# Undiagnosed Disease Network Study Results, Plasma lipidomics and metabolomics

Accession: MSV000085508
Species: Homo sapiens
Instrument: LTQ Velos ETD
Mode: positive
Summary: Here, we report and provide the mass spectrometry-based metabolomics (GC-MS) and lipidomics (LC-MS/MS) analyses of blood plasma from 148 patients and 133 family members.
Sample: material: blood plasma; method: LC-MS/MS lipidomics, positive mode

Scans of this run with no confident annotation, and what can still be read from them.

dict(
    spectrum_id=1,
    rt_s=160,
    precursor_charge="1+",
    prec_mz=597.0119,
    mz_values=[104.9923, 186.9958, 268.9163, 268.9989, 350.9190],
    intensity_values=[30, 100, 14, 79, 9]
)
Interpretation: Probably not a sample metabolite as such: salt cluster ion, C14H21O14Na8+.

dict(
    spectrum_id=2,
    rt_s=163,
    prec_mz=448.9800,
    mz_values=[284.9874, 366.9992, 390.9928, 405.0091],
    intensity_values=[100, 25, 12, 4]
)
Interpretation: Reads as inorganic or metal-containing ion. A better scan would help confirm this.

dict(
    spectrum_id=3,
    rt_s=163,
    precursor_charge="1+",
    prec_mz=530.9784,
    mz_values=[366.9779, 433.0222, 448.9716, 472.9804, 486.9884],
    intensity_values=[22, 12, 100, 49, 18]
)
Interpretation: Reads as inorganic or metal-containing ion.

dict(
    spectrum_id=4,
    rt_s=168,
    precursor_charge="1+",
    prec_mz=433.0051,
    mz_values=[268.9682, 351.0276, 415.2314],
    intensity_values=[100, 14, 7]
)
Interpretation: Probably not a sample metabolite as such: salt cluster ion, C10H15O10Na6+. A better scan would help confirm this.

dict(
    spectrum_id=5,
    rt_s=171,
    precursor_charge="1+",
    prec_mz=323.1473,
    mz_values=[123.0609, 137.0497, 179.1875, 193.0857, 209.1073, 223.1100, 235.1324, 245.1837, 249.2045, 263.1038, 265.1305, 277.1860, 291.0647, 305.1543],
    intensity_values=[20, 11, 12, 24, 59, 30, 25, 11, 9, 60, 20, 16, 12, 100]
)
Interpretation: Ion formula probably C15H24NaO6+. A better scan would help confirm this.

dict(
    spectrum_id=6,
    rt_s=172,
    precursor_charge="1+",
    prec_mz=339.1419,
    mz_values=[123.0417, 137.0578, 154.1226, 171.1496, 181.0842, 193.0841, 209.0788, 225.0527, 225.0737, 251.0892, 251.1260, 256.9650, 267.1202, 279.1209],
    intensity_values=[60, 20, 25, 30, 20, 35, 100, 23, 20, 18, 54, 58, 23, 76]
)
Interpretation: Precursor loses C2H4O2 to 279.1209, C6H10O4 to 193.0841. By mass alone: 171.1496 C9H19N2O+. Ranked ion formulas (unconfirmed): C13H19N6O5+ (93% of fragment height).

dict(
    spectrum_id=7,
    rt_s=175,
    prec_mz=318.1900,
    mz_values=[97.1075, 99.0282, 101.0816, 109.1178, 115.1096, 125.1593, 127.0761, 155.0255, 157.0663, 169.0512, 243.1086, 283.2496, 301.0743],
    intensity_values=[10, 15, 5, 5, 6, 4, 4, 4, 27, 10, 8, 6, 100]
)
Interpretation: Composition C15H28NO6+; not identified further. A better scan would help confirm this. Some main peaks are unassigned, so the spectrum may be mixed.

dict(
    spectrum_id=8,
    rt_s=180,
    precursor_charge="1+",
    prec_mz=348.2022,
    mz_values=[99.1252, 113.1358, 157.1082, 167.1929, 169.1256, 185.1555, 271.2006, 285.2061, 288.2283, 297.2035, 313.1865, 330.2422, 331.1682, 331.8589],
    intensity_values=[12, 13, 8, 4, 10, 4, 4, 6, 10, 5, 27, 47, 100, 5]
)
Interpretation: Ion formula probably C16H30NO7+. A better scan would help confirm this.

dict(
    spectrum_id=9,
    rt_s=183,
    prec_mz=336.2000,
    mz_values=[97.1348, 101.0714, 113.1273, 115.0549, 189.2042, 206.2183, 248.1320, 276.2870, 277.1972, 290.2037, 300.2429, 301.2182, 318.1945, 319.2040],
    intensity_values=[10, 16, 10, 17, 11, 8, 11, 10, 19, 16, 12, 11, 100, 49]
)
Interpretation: By mass alone: 115.0549 C9H7+, 101.0714 C4H9N2O+.

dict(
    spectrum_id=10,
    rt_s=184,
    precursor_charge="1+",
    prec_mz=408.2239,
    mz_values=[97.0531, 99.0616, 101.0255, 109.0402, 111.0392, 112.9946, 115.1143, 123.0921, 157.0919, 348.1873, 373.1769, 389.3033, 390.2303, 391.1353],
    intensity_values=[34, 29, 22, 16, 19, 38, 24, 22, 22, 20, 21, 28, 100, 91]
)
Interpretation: By mass alone: 123.0921 C7H11N2+, 109.0402 C5H5N2O+.

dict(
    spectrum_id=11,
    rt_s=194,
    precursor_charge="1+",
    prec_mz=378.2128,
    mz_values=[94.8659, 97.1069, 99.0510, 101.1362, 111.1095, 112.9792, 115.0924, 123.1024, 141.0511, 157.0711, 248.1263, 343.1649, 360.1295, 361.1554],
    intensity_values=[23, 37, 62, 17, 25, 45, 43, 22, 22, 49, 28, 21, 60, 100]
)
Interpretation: Ion formula probably C17H32NO8+. A better scan would help confirm this. Some main peaks are unassigned, so the spectrum may be mixed.

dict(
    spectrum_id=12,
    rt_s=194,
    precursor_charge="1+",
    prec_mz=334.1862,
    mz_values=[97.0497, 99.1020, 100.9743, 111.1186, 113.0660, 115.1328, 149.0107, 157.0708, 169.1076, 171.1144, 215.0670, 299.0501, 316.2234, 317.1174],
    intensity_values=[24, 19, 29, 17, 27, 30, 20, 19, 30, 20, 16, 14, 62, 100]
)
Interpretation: Composition C15H28NO7+; not identified further. A better scan would help confirm this. Some main peaks are unassigned, so the spectrum may be mixed.

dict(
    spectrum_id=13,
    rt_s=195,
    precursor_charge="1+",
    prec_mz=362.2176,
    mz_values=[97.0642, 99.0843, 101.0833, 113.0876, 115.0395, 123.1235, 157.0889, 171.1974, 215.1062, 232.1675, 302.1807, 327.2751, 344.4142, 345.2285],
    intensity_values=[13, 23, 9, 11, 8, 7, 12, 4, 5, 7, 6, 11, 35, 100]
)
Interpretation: Composition C17H32NO7+; not identified further. A better scan would help confirm this. Some main peaks are unassigned, so the spectrum may be mixed.

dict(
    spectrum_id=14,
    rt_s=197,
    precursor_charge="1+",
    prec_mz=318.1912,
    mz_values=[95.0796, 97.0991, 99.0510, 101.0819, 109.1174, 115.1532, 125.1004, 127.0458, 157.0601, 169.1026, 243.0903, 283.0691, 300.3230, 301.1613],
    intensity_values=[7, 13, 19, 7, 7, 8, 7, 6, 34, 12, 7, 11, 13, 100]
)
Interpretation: Composition C15H28NO6+; not identified further. A better scan would help confirm this.

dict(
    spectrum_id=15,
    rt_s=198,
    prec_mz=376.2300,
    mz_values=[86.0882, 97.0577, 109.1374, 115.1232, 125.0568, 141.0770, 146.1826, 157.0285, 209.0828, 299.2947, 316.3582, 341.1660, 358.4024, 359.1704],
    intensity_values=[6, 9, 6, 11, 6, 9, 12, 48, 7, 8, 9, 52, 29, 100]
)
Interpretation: By mass alone: 141.0770 C5H9N4O+, 115.1232 C6H15N2+.

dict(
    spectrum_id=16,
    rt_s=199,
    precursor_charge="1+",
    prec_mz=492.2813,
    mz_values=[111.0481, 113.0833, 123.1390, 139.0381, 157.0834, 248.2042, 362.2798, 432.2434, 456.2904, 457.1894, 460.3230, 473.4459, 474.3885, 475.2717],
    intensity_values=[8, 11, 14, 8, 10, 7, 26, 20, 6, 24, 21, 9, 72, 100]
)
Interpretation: Ion formula probably C23H42NO10+. A better scan would help confirm this. Some main peaks are unassigned, so the spectrum may be mixed.

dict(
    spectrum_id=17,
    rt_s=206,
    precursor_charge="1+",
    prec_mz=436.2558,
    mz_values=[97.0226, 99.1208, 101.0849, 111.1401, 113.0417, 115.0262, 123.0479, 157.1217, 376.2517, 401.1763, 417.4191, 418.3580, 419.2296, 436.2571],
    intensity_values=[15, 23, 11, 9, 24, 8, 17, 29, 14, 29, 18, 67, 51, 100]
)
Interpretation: Ion formula probably C20H38NO9+. A better scan would help confirm this.

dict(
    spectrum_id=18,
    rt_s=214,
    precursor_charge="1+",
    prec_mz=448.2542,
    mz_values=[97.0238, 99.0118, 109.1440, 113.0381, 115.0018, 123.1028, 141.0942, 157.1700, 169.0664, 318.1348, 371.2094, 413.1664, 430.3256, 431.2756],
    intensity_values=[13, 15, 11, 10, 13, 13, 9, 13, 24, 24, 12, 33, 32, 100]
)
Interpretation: By mass alone: 157.1700 C9H21N2+, 113.0381 C9H5+.

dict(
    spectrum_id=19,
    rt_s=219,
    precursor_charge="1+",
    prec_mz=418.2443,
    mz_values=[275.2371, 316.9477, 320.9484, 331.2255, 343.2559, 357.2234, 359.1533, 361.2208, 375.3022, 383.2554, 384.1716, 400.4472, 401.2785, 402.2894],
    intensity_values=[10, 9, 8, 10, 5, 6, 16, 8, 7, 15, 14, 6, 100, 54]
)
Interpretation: Ion formula probably C20H36NO8+. A better scan would help confirm this. Some main peaks are unassigned, so the spectrum may be mixed.

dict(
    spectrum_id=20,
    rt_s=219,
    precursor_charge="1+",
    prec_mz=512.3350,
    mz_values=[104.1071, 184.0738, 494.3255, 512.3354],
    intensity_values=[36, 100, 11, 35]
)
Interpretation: A weak lead: LPC 16:0;O, C24H50NO8P, [M+H]+.
Peak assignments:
  104.1071: C5H14NO+
  184.0738: C5H15NO4P+
  494.3255: C24H49NO7P+ (loss of H2O)
  512.3354: precursor

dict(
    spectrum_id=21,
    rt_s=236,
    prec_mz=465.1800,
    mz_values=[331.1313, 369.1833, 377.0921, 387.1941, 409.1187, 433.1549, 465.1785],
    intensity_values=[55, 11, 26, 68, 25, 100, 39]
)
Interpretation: Precursor loses CH4O to 433.1549, C4H8 to 409.1187. Ranked ion formulas (unconfirmed): C20H35O8P2+ (100% of fragment height). If right, neutral C20H34O8P2, [M+H]+. Assuming C20H35O8P2+: fragments: 433.1549 C19H31O7P2+, 409.1187 C16H27O8P2+, 377.0921 C15H23O7P2+, 369.1833 C19H30O5P+.

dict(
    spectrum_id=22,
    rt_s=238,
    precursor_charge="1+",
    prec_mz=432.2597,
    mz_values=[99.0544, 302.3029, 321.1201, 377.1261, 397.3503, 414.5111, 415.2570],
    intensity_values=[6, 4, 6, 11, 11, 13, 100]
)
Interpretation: Ion formula probably C21H38NO8+. A better scan would help confirm this.
Peak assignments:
  415.2570: C21H37NO7+•

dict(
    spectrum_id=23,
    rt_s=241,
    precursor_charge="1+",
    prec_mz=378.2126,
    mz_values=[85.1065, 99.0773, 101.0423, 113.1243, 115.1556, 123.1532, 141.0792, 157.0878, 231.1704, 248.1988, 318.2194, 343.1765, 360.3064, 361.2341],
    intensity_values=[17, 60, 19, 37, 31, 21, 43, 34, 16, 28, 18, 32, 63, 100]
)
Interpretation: Precursor loses H2O + NH3 to 343.1765.

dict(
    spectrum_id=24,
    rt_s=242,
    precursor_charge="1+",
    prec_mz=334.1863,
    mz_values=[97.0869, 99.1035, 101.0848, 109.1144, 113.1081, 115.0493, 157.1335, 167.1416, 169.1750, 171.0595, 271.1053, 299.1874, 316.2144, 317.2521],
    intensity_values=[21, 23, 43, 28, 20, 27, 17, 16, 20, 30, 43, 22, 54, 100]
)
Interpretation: Composition C15H28NO7+; not identified further. A better scan would help confirm this.

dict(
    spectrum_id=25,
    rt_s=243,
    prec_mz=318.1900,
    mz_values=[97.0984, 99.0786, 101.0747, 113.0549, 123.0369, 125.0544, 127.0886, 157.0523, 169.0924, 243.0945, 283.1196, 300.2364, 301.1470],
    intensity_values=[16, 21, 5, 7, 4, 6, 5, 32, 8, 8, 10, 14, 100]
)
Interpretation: Composition C15H28NO6+; not identified further. A better scan would help confirm this. Some main peaks are unassigned, so the spectrum may be mixed.

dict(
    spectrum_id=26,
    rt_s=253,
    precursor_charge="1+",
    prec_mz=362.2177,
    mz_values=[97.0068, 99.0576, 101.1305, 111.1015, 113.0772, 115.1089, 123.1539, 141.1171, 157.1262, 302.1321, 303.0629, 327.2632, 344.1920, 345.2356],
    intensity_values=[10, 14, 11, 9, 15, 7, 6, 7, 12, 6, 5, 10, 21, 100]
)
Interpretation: Composition C17H32NO7+; not identified further. A better scan would help confirm this. Some main peaks are unassigned, so the spectrum may be mixed.

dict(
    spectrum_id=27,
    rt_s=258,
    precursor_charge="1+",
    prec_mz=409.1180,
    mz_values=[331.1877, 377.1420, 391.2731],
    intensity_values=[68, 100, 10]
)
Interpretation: Reads as metal adduct ion. A better scan would help confirm this.

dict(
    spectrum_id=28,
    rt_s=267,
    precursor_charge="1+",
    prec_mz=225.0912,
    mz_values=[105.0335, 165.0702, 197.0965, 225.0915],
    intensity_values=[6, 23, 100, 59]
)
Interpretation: [M+H-H2O]+ of C15H14O3; best candidate, uncertain: methyl 2-hydroxy-2,2-diphenylacetate, COC(=O)C(O)(c1ccccc1)c1ccccc1.
Candidates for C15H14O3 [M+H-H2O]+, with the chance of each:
  methyl 2-hydroxy-2,2-diphenylacetate, COC(=O)C(O)(c1ccccc1)c1ccccc1 (69%)
  something else (31%)
Peak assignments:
  105.0335: C7H5O+
  165.0702: C13H9+ (loss of C2H4O2)
  197.0965: C14H13O+ (loss of CO)
  225.0915: precursor

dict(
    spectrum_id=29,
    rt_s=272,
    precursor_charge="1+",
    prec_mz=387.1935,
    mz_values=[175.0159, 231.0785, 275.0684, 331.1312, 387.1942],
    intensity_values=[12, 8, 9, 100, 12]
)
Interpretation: Precursor loses C4H8 to 331.1312. Ranked ion formulas (unconfirmed): C19H32O6P+ (100% of fragment height).
